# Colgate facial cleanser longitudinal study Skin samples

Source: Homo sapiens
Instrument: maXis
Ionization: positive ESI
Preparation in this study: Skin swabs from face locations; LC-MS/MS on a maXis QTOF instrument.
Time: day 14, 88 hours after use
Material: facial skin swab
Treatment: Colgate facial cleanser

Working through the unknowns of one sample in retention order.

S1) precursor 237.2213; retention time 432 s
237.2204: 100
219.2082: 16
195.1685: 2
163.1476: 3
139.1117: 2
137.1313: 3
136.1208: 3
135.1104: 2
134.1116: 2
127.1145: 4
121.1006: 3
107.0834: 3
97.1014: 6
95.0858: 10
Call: C16H29O+; most likely C16H28O as [M+H]+. No structure assigned.

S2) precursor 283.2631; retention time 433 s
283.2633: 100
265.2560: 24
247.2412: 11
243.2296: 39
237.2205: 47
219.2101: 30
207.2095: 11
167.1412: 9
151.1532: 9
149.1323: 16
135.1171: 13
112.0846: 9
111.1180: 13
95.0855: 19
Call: Composition C18H35O2+; not identified further. Likely class: Fatty Acyls. Estimated probability 1.00.
Peaks:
283.2633 = C18H35O2+ (precursor)
247.2412 = C18H31+ (2 H2O lost)
243.2296 = C15H31O2+ (C3H4 lost)
237.2205 = C16H29O+ (C2H6O lost)
219.2101 = C16H27+ (C2H8O2 lost)
207.2095 = C15H27+ (C3H8O2 lost)
149.1323 = C11H17+ (C7H18O2 lost)
135.1171 = C10H15+ (C8H20O2 lost)
111.1180 = C8H15+ (C10H20O2 lost)
95.0855 = C7H11+ (C11H24O2 lost)

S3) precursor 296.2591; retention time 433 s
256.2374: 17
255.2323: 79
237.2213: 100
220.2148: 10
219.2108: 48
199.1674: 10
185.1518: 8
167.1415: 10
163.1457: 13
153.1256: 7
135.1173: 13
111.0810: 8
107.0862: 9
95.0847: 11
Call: Ion formula probably C18H34NO2+. This ion alone may not settle the call. Estimated probability 0.79.
Peaks:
255.2323 = C16H31O2+ (C2H3N lost)
237.2213 = C16H29O+ (C2H5NO lost)
219.2108 = C16H27+ (C2H7NO2 lost)
199.1674 = C12H23O2+ (C6H11N lost)
185.1518 = C11H21O2+ (C7H13N lost)
167.1415 = C11H19O+ (C7H15NO lost)
135.1173 = C10H15+ (C8H19NO2 lost)
111.0810 = C7H11O+ (C11H23NO lost)
107.0862 = C8H11+ (C10H23NO2 lost)
95.0847 = C7H11+

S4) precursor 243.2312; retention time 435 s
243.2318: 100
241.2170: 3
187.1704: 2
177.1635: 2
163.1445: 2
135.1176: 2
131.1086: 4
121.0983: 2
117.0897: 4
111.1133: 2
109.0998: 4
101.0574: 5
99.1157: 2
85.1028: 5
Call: C15H31O2+; most likely C15H30O2 as [M+H]+. No structure assigned.

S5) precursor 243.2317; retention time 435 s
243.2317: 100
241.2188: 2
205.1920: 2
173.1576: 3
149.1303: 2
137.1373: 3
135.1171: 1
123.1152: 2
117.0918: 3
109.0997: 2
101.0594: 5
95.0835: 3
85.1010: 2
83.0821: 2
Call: C15H31O2+; most likely C15H30O2 as [M+H]+. No structure assigned.

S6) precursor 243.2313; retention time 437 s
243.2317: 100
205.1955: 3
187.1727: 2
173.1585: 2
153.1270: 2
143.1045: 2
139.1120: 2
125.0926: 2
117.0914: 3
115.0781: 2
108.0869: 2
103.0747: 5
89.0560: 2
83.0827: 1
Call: [M+H]+ of C15H30O2; a weak lead is Methyl tetradecanoate, CCCCCCCCCCCCCC(=O)OC or something close to it.

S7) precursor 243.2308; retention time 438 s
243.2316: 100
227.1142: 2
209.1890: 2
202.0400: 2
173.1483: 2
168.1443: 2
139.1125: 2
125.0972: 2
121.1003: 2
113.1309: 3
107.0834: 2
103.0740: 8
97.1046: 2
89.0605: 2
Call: [M+H]+ of C15H30O2; a weak lead is Methyl tetradecanoate, CCCCCCCCCCCCCC(=O)OC or something close to it.

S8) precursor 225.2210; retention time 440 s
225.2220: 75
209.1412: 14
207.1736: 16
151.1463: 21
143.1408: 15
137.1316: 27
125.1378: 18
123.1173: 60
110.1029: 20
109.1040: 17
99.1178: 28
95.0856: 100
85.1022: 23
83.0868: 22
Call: C15H29O+; most likely C15H30O2 as [M+H-H2O]+. No structure assigned. This scan alone may not settle the call. Estimated probability 0.75.
Peaks:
225.2220 = C15H29O+ (precursor)
137.1316 = C10H17+ (C5H12O lost)
123.1173 = C9H15+ (C6H14O lost)
99.1178 = C7H15+ (C8H14O lost)
95.0856 = C7H11+ (C8H18O lost)
85.1022 = C6H13+ (C9H16O lost)
Candidates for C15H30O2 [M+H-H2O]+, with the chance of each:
Pentadecanoic acid, CCCCCCCCCCCCCCC(=O)O 0.14
none of these 0.86

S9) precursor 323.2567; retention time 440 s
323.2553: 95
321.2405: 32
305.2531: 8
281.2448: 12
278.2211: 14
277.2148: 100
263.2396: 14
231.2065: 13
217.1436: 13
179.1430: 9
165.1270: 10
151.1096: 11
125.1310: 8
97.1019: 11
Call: C20H35O3+; most likely C20H34O3 as [M+H]+. No structure assigned. Likely class: Fatty Acyls. Estimated probability 0.74.
Peaks:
323.2553 = C20H35O3+ (precursor)
281.2448 = C18H33O2+ (C2H2O lost)
277.2148 = C18H29O2+ (C2H6O lost)
179.1430 = C12H19O+ (C8H16O2 lost)
165.1270 = C11H17O+ (C9H18O2 lost)
125.1310 = C9H17+ (C11H18O3 lost)
97.1019 = C7H13+

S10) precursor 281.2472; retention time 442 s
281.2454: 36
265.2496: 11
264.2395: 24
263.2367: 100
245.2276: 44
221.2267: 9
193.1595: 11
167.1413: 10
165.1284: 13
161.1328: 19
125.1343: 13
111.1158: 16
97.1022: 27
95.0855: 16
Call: C18H33O2+; most likely C18H32O2 as [M+H]+. No structure assigned. Likely class: Fatty Acyls. Estimated probability 0.81.
Peaks:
281.2454 = C18H33O2+ (precursor)
263.2367 = C18H31O+ (H2O lost)
245.2276 = C18H29+ (2 H2O lost)
221.2267 = C16H29+ (C2H4O2 lost)
193.1595 = C13H21O+ (C5H12O lost)
165.1284 = C11H17O+ (C7H16O lost)
111.1158 = C8H15+ (C10H18O2 lost)
97.1022 = C7H13+ (C11H20O2 lost)
95.0855 = C7H11+ (C11H22O2 lost)

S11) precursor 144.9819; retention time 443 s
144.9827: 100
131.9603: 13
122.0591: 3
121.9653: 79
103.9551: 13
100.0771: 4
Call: Ion formula probably C5H2N2NaS+. This scan alone may not settle the call. Much of the strong signal is not assigned to this ion.

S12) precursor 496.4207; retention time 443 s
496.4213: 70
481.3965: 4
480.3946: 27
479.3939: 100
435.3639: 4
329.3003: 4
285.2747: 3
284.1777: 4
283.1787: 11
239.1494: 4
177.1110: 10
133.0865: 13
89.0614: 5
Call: [M+NH4]+ of C26H54O7; a weak lead is 3,6,9,12,15,18-Hexaoxadotriacontan-1-ol, CCCCCCCCCCCCCCOCCOCCOCCOCCOCCOCCO or something close to it. Likely class: Organooxygen compounds. Estimated probability 0.67.
Peaks:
496.4213 = C26H58NO7+ (precursor)
479.3939 = C26H55O7+ (NH3 lost)
Candidates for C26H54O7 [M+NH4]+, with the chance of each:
3,6,9,12,15,18-Hexaoxadotriacontan-1-ol, CCCCCCCCCCCCCCOCCOCCOCCOCCOCCOCCO 0.67
none of these 0.33

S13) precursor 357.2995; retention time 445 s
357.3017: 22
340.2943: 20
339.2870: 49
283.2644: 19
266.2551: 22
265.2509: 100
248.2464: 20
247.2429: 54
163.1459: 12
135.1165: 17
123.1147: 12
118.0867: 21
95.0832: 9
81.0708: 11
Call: C21H41O4+; most likely C21H40O4 as [M+H]+. No structure assigned. This scan alone may not settle the call. Estimated probability 0.83.
Peaks:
357.3017 = C21H41O4+ (precursor)
339.2870 = C21H39O3+ (H2O lost)
283.2644 = C18H35O2+ (C3H6O2 lost)
265.2509 = C18H33O+ (C3H8O3 lost)
247.2429 = C18H31+ (C3H10O4 lost)
135.1165 = C10H15+
81.0708 = C6H9+

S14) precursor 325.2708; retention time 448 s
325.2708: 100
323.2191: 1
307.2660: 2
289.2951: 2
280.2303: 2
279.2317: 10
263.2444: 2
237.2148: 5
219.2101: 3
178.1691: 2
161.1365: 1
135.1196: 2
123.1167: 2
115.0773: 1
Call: Composition C20H37O3+; not identified further. This scan alone may not settle the call.

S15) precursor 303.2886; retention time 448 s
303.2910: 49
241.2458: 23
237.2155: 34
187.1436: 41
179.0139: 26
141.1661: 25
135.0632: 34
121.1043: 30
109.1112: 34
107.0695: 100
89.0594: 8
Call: Ion formula probably C18H39O3+.

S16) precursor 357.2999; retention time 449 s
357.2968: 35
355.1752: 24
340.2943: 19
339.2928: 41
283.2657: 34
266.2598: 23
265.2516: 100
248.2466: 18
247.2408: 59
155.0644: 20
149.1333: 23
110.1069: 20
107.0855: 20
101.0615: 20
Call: C21H41O4+; most likely C21H40O4 as [M+H]+. No structure assigned.

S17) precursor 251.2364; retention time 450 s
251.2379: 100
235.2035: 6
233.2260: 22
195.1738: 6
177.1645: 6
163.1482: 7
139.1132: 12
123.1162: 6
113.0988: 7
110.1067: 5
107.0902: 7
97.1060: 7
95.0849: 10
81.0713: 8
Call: C17H31O+; most likely C17H30O as [M+H]+. No structure assigned. Estimated probability 0.72.
Peaks:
251.2379 = C17H31O+ (precursor)
235.2035 = C16H27O+ (CH4 lost)
233.2260 = C17H29+ (H2O lost)
195.1738 = C13H23O+ (C4H8 lost)
177.1645 = C13H21+ (C4H10O lost)
163.1482 = C12H19+ (C5H12O lost)
123.1162 = C9H15+ (C8H16O lost)
95.0849 = C7H11+ (C10H20O lost)
Candidates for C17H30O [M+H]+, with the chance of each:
CCC(O)C1C2CCC3C2C(C)(C)CCCC31C 0.24
9R,10S-epoxy-3Z,6Z-heptadecadiene, CCC=CCC=CCC1OC1CCCCCCC 0.07
CC1CC(C2CC3CCC2(C)C3(C)C)CCC1O 0.07
none of these 0.62

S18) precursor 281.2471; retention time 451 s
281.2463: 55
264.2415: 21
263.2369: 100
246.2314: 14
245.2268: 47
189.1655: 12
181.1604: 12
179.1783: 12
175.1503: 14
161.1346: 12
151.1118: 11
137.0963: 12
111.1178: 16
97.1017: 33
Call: C18H33O2+; most likely C18H32O2 as [M+H]+. No structure assigned. Likely class: Fatty Acyls. Estimated probability 0.82.
Peaks:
281.2463 = C18H33O2+ (precursor)
263.2369 = C18H31O+ (H2O lost)
245.2268 = C18H29+ (2 H2O lost)
179.1783 = C13H23+ (C5H10O2 lost)
151.1118 = C10H15O+ (C8H18O lost)
137.0963 = C9H13O+ (C9H20O lost)
111.1178 = C8H15+ (C10H18O2 lost)
97.1017 = C7H13+ (C11H20O2 lost)

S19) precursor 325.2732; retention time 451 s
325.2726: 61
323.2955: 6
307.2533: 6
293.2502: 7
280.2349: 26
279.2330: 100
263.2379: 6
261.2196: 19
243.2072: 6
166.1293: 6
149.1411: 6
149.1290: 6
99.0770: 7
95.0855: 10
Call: C20H37O3+; most likely C20H36O3 as [M+H]+. No structure assigned. Estimated probability 0.80.
Peaks:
325.2726 = C20H37O3+ (precursor)
279.2330 = C18H31O2+ (C2H6O lost)
263.2379 = C18H31O+ (C2H6O2 lost)
261.2196 = C18H29O+ (C2H8O2 lost)
95.0855 = C7H11+

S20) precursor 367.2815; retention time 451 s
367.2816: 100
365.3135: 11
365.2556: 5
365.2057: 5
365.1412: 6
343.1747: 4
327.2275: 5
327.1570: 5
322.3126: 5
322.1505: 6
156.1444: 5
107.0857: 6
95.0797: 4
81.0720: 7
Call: Composition C20H40NaO4+; not identified further. This ion alone may not settle the call.

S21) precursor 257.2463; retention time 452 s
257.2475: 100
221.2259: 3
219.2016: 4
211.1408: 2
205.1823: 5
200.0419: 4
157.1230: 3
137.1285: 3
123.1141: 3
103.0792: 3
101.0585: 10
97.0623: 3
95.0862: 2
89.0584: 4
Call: C16H33O2+; most likely C16H32O2 as [M+H]+. No structure assigned.

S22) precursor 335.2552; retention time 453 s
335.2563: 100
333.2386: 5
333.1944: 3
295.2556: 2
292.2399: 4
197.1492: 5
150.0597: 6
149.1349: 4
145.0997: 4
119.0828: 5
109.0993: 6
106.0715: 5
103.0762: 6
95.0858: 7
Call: Composition C19H36NaO3+; not identified further. This ion alone may not settle the call.

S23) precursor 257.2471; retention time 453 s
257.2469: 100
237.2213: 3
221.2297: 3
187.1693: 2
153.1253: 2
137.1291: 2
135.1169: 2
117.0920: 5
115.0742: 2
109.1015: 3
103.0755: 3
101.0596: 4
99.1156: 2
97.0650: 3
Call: Composition C16H33O2+; not identified further.

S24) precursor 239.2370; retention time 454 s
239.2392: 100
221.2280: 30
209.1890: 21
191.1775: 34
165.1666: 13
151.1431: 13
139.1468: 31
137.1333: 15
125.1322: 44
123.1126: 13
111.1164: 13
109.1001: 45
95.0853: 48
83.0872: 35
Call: Candidate ion formulas, none certain: C16H31O+ (score 0.94, explains 65%). Assuming C16H31O+: peaks explained: 209.1890 C14H25O+, 191.1775 C14H23+, 139.1468 C10H19+, 137.1333 C10H17+, 125.1322 C9H17+, 111.1164 C8H15+, 109.1001 C8H13+, 95.0853 C7H11+.

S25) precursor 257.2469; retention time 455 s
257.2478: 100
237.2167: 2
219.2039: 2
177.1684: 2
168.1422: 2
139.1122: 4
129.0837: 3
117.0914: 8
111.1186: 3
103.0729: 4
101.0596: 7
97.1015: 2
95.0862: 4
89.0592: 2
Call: Composition C16H33O2+; not identified further.

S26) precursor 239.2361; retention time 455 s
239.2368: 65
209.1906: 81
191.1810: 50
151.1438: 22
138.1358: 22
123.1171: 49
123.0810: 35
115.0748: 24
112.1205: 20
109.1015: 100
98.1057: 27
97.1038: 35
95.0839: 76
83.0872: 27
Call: C16H31O+; most likely C16H30O as [M+H]+. No structure assigned.

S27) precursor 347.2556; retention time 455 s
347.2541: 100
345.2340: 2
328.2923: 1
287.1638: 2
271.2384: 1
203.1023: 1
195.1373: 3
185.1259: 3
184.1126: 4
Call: Composition C20H36NaO3+; not identified further. This ion alone may not settle the call.

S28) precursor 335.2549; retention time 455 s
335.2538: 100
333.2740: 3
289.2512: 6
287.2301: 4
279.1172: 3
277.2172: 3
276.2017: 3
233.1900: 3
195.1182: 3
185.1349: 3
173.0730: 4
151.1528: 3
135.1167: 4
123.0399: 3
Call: Mass differences fit CH2O2 to 289.2512. Fragments with one fitting formula: 135.1167 C10H15+.

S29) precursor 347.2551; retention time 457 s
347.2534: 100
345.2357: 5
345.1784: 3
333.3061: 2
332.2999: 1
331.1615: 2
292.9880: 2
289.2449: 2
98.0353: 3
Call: Ion formula probably C20H36NaO3+. This ion alone may not settle the call.
